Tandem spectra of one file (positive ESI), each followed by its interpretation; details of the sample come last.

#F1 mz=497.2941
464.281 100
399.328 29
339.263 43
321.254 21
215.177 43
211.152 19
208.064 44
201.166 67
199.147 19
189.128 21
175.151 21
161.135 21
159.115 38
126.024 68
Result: Composition C27H45O6S+; not identified further. A better scan would help confirm this. Much of the strong signal is not assigned to this ion. It comes off at 291 s.

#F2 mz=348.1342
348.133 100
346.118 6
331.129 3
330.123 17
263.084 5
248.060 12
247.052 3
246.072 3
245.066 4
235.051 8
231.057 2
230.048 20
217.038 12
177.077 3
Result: Likely formula C17H18FN3O4 ([M+H]+, ion C17H19FN3O4+). It comes off at 214 s.
Fragment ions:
m/z 348.133 C17H19FN3O4+ precursor
m/z 330.123 C17H17FN3O3+ (H2O lost)
m/z 248.060 C15H7FN3+
m/z 247.052 C12H8FN2O3+
m/z 231.057 C12H8FN2O2+

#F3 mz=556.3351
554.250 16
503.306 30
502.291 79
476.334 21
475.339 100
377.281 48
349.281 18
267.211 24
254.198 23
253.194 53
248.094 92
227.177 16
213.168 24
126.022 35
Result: Unassigned. It comes off at 289 s.

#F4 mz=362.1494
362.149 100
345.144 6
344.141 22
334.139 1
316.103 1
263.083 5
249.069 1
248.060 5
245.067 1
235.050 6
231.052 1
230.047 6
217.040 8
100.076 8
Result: Neutral losses: H2O to 344.141. Candidate ion formulas, none certain: C19H25NO4P+ (75% of fragment height); C12H30NO7P2+ (82% of fragment height). Top candidate: [M+H]+ of C19H24NO4P. If C19H25NO4P+: assigned ions: 344.141 C19H23NO3P+, 263.083 C14H16O3P+, 249.069 C13H14O3P+, 235.050 C12H12O3P+, 100.076 C5H10NO+. It comes off at 238 s.

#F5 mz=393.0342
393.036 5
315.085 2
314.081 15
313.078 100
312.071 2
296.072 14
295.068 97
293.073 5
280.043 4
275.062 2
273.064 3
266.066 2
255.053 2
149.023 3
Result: Neutral losses: SO3 to 313.078. Candidate ion formulas, none certain: C10H19O12P2+ (92% of fragment height); C20H13N2O3S2+ (92% of fragment height). It comes off at 270 s.

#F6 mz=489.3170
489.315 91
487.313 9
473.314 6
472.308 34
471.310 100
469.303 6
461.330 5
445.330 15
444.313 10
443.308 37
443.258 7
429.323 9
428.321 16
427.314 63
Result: Composition C27H46NaO6+; not identified further. A better scan would help confirm this. It comes off at 315 s.

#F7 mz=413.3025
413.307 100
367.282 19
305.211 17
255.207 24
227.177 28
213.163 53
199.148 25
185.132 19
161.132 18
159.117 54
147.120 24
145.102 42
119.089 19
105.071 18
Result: Composition C27H41O3+; not identified further. Class: Steroids and steroid derivatives. A better scan would help confirm this. It comes off at 312 s.
Fragment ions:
m/z 413.307 C27H41O3+ precursor
m/z 305.211 C19H29O3+
m/z 213.163 C16H21+
m/z 199.148 C15H19+
m/z 185.132 C14H17+
m/z 161.132 C12H17+
m/z 159.117 C12H15+
m/z 145.102 C11H13+
m/z 105.071 C8H9+

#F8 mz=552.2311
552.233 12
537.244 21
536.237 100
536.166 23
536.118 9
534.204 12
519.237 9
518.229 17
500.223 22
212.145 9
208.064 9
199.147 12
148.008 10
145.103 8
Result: Best ion formula, uncertain: C27H35N3NaO8+. A better scan would help confirm this. It comes off at 251 s.

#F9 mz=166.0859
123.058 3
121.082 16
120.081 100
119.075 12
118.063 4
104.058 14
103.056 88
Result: Composition C9H12NO2+; not identified further. A better scan would help confirm this. Much of the strong signal is not assigned to this ion. It comes off at 31 s.

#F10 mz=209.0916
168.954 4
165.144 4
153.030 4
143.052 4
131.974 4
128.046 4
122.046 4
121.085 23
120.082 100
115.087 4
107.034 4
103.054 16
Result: Best ion formula, uncertain: C10H13N2O3+. This spectrum alone may not be enough to confirm it. It comes off at 145 s.

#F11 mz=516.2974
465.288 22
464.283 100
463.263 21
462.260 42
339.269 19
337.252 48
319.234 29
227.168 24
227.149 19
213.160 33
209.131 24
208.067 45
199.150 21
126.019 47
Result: Composition C26H46NO7S+; not identified further. It comes off at 289 s.

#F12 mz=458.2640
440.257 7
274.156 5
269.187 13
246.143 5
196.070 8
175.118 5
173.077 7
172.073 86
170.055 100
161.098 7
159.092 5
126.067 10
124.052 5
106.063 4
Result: Best ion formula, uncertain: C25H36N3O5+. Another ion of the same compound would help confirm this. It comes off at 209 s.
Fragment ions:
m/z 440.257 C25H34N3O4+ (H2O lost)
m/z 274.156 C15H20N3O2+
m/z 269.187 C14H25N2O3+
m/z 246.143 C10H20N3O4+
m/z 196.070 C8H10N3O3+
m/z 170.055 C6H8N3O3+
m/z 159.092 C10H11N2+

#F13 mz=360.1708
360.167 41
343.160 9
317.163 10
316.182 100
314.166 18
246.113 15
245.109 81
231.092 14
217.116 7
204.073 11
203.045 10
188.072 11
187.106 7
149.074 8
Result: Tentatively Enrofloxacin, CCN1CCN(c2cc3c(cc2F)c(=O)c(C(=O)O)cn3C2CC2)CC1 (C19H22FN3O3, [M+H]+). It comes off at 176 s.
Chance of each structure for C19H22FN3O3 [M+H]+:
0.65 Enrofloxacin, CCN1CCN(c2cc3c(cc2F)c(=O)c(C(=O)O)cn3C2CC2)CC1
0.29 Grepafloxacin, Cc1c(F)c(N2CCNC(C)C2)cc2c1c(=O)c(C(=O)O)cn2C1CC1
0.06 none of these
Fragment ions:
m/z 360.167 C19H23FN3O3+ precursor
m/z 316.182 C18H23FN3O+ (CO2 lost)
m/z 314.166 C18H21FN3O+ (CH2O2 lost)
m/z 203.045 C10H7N2O3+
m/z 187.106 C8H15N2O3+

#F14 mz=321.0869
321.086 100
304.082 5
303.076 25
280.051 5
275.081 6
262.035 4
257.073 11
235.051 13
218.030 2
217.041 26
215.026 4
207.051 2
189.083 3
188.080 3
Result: Likely metal adduct ion. It comes off at 208 s.

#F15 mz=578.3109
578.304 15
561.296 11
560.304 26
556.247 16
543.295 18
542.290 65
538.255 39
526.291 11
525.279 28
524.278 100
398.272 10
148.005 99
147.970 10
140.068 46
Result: Likely formula C29H49NO7S ([M+Na]+, ion C29H49NNaO7S+). It comes off at 291 s.
Chance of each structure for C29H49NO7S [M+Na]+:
0.14 CC(=CCCC(C)C1CCC2C3C(O)CC4CC(O)CCC4(C)C3CC(O)C12C)C(=O)NCCS(=O)(=O)O (in silico)
0.86 none of these
Fragment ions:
m/z 560.304 C29H47NNaO6S+ (H2O lost)
m/z 148.005 C2H7NNaO3S+
m/z 147.970 C3H2NO4S+
m/z 140.068 C5H11NNaO2+

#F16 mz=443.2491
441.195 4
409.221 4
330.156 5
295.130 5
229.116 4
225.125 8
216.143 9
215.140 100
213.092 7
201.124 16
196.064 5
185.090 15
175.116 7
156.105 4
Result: Best ion formula, uncertain: C20H35N4O7+. It comes off at 152 s.
Fragment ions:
m/z 330.156 C15H24NO7+
m/z 225.125 C11H17N2O3+
m/z 215.140 C10H19N2O3+
m/z 213.092 C14H13O2+
m/z 201.124 C9H17N2O3+
m/z 185.090 C8H13N2O3+

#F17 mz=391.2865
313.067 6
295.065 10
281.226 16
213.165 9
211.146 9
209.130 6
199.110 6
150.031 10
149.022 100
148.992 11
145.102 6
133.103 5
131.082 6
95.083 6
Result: Best ion formula, uncertain: C24H39O4+. It comes off at 301 s.
Fragment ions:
m/z 281.226 C21H29+
m/z 213.165 C16H21+
m/z 211.146 C16H19+
m/z 199.110 C14H15O+
m/z 149.022 C8H5O3+
m/z 145.102 C11H13+

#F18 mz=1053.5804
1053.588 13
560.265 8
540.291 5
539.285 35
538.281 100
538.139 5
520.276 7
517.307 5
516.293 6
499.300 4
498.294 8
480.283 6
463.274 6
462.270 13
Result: Composition C52H90N2NaO14S2+; not identified further. Much of the strong signal is not assigned to this ion. It comes off at 262 s.

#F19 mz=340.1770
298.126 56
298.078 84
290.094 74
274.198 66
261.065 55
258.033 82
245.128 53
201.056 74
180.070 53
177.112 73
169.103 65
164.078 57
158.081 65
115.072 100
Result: Best ion formula, uncertain: C14H30NO6S+. A better scan would help confirm this. Much of the strong signal is not assigned to this ion. It comes off at 201 s.

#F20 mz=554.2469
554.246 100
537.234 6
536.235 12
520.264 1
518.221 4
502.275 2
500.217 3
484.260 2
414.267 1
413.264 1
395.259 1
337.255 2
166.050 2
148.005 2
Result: Neutral losses: H2O to 536.235, H2S to 520.264, 3 H2O to 500.217. It comes off at 261 s.

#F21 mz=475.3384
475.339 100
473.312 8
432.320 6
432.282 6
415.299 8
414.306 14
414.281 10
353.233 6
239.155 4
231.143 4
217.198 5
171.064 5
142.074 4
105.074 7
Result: Composition C27H48NaO5+; not identified further. Another ion of the same compound would help confirm this. It comes off at 304 s.

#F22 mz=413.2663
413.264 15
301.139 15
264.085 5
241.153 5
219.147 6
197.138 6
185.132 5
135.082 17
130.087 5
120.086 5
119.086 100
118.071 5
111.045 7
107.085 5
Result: Tentatively 7alpha-hydroxy-3-oxo-5beta-cholan-24-oate, CC(CCC(=O)O)C1CCC2C3C(O)CC4CC(=O)CCC4(C)C3CCC12C or a related isomer (C24H38O4, [M+Na]+). It comes off at 323 s.
Chance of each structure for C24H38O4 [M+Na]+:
0.25 7alpha-hydroxy-3-oxo-5beta-cholan-24-oate, CC(CCC(=O)O)C1CCC2C3C(O)CC4CC(=O)CCC4(C)C3CCC12C
0.17 CC(CCC(=O)O)C1CCC2C3CC(=O)C4CC(O)CCC4(C)C3CCC12C
0.13 Apocholic acid, CC(CCC(=O)O)C1CCC2=C3CCC4CC(O)CCC4(C)C3CC(O)C21C
0.07 3beta-Hydroxy-11-oxo-5beta-cholan-24-oic Acid, CC(CCC(=O)O)C1CCC2C3CCC4CC(O)CCC4(C)C3C(=O)CC12C
0.38 none of these
Fragment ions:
m/z 413.264 C24H38NaO4+ precursor
m/z 301.139 C16H22NaO4+
m/z 185.132 C14H17+
m/z 135.082 C9H11O+
m/z 119.086 C9H11+
m/z 111.045 C6H7O2+
m/z 107.085 C8H11+

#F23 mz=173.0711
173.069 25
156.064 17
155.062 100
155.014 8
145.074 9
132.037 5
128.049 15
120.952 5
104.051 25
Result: Neutral losses: CH3NO to 128.049. By mass alone: 128.049 C9H6N+. It comes off at 176 s.

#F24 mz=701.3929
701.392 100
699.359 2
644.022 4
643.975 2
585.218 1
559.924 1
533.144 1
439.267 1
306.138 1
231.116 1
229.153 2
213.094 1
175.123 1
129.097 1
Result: Best ion formula, uncertain: C30H62NaO16+. Another ion of the same compound would help confirm this. It comes off at 206 s.

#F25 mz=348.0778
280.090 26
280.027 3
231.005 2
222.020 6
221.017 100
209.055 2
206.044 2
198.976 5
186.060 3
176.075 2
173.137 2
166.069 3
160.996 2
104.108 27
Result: Candidate ion formulas, none certain: C10H24NO6P2S+ (80% of fragment height). It comes off at 17 s.

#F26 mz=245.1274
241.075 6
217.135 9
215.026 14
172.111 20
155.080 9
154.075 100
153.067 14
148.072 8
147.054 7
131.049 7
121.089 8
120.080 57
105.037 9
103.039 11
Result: [M+H]+ of C14H16N2O2; probably cyclo(L-Phe-D-Pro), O=C1NC(Cc2ccccc2)C(=O)N2CCCC12 or a near isomer. It comes off at 179 s.
Chance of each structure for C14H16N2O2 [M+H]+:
0.78 cyclo(L-Phe-D-Pro), O=C1NC(Cc2ccccc2)C(=O)N2CCCC12
0.22 none of these
Fragment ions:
m/z 172.111 C12H14N+ (C2H3NO2 lost)
m/z 153.067 C7H9N2O2+ (C7H8 lost)
m/z 147.054 C8H7N2O+ (C6H10O lost)
m/z 131.049 C9H7O+
m/z 120.080 C8H10N+

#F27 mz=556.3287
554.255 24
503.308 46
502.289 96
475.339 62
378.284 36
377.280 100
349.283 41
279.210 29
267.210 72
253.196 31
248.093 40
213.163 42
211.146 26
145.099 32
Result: Tentatively CC(CCC(O)C(C)C(=O)NCCS(=O)(=O)O)C1CCC2C3C(O)CC4CC(O)CCC4(C)C3CC(O)C12C or a related isomer (C29H51NO8S, [M+H-H2O]+). A better scan would help confirm this. It comes off at 290 s.
Fragment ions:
m/z 475.339 C29H47O5+ (H3NO2S lost)
m/z 377.280 C27H37O+
m/z 279.210 C21H27+
m/z 267.210 C20H27+
m/z 213.163 C16H21+

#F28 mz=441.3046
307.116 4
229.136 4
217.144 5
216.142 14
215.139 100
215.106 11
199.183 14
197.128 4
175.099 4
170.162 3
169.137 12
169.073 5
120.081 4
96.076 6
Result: Likely formula C22H40N4O5 ([M+H]+, ion C22H41N4O5+). A better scan would help confirm this. It comes off at 196 s.
Fragment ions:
m/z 215.139 C10H19N2O3+
m/z 215.106 C14H15O2+
m/z 197.128 C10H17N2O2+
m/z 120.081 C8H10N+

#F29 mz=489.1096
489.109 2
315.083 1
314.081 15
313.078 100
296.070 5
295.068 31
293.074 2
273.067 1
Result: Best ion formula, uncertain: C20H20F3N2O9+. Class: Organooxygen compounds. It comes off at 242 s.
Chance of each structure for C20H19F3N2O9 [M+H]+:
0.14 Cc1c(Nc2ncc(O)cc2C(=O)OC2OC(C(=O)O)C(O)C(O)C2O)cccc1C(F)(F)F
0.86 none of these

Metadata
Source given for the study: animalia
Mass spectrometer: maXis
Preparation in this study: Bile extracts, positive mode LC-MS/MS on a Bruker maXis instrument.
Material: bile
Method: positive mode LC-MS/MS, maXis
Title: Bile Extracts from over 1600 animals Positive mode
Keywords: Bile Acids, Animals, Bile Salts
